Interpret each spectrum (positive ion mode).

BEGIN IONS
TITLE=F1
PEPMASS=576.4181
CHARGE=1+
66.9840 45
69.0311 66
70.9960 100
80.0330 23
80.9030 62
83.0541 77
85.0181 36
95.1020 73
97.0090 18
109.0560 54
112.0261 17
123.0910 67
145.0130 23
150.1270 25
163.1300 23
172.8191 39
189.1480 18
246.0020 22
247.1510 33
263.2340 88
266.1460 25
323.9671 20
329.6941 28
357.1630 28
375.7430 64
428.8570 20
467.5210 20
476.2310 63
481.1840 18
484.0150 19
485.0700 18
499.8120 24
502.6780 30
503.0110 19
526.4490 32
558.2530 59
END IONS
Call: No annotation. tR 3027 s.

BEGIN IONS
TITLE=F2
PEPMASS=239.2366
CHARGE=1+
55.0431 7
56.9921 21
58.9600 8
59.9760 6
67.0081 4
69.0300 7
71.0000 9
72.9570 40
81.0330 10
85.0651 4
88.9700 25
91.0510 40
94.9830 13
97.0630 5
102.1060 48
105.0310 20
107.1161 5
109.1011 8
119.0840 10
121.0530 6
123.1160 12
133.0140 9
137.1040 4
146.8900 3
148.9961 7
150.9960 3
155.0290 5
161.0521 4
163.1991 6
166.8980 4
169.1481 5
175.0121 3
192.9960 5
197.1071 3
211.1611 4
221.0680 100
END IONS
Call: Unassigned. tR 3028 s.

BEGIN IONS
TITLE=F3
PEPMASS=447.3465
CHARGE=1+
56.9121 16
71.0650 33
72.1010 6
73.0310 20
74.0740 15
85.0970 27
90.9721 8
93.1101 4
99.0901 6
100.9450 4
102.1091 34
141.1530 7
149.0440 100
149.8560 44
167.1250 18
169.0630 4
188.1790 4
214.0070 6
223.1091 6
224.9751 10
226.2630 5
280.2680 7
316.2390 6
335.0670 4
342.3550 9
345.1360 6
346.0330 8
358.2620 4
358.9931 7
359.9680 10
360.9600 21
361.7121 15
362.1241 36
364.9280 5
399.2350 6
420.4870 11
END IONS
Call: Best ion formula, uncertain: C28H47O4+. Much of the strong signal is not assigned to this ion. tR 3029 s.

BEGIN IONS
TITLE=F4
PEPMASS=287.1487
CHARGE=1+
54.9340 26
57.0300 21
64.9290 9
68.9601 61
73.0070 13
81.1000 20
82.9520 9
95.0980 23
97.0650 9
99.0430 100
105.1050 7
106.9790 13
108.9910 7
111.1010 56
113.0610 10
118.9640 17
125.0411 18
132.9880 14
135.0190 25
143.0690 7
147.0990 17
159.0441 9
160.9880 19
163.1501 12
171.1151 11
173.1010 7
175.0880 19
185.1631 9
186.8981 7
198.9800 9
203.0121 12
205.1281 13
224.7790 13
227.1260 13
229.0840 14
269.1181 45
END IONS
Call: Neutral losses: C2H4O2 to 227.1260. tR 3032 s.

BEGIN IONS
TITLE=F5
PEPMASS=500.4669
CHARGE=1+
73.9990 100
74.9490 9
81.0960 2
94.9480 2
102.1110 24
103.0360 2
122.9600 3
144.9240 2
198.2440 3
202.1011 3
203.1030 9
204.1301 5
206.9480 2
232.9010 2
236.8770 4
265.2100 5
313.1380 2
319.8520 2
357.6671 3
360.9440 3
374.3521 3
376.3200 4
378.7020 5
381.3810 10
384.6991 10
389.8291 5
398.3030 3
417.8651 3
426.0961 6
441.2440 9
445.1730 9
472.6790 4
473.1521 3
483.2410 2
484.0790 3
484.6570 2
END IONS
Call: Best ion formula, uncertain: C30H62NO4+. tR 3033 s.

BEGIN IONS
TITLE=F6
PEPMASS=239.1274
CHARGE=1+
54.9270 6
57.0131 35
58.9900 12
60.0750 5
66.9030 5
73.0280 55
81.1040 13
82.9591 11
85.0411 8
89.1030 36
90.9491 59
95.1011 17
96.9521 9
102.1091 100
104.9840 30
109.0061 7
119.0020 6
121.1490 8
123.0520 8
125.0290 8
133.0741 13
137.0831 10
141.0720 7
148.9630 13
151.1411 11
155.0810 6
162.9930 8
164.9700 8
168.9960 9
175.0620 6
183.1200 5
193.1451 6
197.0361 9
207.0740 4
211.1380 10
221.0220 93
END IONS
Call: Unassigned. tR 3032 s.

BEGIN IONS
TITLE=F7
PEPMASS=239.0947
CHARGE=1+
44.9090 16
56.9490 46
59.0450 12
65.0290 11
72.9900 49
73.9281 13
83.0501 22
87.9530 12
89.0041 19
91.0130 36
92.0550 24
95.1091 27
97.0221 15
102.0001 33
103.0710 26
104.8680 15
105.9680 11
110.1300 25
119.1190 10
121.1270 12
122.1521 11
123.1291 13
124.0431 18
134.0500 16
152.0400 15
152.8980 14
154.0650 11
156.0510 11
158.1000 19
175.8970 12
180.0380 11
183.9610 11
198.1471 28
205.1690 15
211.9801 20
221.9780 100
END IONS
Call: Unassigned. tR 3030 s.

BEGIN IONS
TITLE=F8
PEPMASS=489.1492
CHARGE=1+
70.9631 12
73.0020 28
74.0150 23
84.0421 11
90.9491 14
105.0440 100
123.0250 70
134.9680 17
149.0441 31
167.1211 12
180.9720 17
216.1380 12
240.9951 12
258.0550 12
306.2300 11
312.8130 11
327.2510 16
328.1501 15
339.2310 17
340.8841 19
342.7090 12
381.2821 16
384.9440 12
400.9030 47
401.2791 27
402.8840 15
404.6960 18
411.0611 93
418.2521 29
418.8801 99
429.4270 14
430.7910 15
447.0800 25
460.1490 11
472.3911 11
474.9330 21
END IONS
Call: Unknown. tR 3032 s.

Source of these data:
Source: Homo sapiens
Mass spectrometer: Orbitrap Eclipse
Study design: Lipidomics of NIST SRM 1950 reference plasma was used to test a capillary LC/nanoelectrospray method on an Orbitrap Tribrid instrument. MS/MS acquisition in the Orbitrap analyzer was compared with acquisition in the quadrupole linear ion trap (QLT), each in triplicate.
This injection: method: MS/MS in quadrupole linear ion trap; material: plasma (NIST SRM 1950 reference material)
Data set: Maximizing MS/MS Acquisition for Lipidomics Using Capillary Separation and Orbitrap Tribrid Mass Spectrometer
